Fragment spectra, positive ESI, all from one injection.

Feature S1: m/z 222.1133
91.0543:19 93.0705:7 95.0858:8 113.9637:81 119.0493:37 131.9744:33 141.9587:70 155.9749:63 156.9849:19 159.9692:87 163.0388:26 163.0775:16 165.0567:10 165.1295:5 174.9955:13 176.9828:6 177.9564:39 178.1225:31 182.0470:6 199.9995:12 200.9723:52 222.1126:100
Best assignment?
Tentative composition C12H16NO3+. This scan alone may not settle the call. Much of the strong signal is not assigned to this ion. Observed at 4.3 min.

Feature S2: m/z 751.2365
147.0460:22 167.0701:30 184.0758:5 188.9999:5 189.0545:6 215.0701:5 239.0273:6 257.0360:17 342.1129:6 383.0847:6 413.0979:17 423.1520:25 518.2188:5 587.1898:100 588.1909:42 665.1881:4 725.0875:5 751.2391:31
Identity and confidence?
Tentative composition C40H40NaO13+. Observed at 4.3 min.
Peak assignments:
  751.2391: precursor
  215.0701: C13H11O3+
  189.0545: C11H9O3+
  188.9999: C4H6NaO7+
  167.0701: C9H11O3+
Possible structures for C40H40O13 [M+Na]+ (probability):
  COc1cc(C2OC(c3cc(OC)c(O)c(OC)c3)C(COC(=O)C=Cc3ccc(O)cc3)C2COC(=O)C=Cc2ccc(O)cc2)cc(OC)c1O (0.34)
  COc1cc(C2OC(c3cc(OC)c(O)c(OC)c3)C(COC(=O)C=Cc3ccc(O)cc3)C2COC(=O)C=Cc2ccc(O)cc2)cc(CO)c1O (0.08)
  something else (0.58)

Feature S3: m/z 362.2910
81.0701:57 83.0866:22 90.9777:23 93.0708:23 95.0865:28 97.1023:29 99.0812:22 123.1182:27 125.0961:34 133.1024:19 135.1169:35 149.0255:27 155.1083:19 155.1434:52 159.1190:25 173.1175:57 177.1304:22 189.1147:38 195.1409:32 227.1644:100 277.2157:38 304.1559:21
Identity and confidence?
The ion is C19H40NO5+. This scan alone may not settle the call. Observed at 4.3 min.

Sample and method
Sample origin: Zea mays with Bacillus subtilis
Acquired on: Q-Exactive
Preparation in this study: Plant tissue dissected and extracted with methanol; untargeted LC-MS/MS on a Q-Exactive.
Treatment: Bacillus subtilis inoculation
Material: corn plant tissue
Extract: methanol
Project: Corn-Bacillus Interaction V
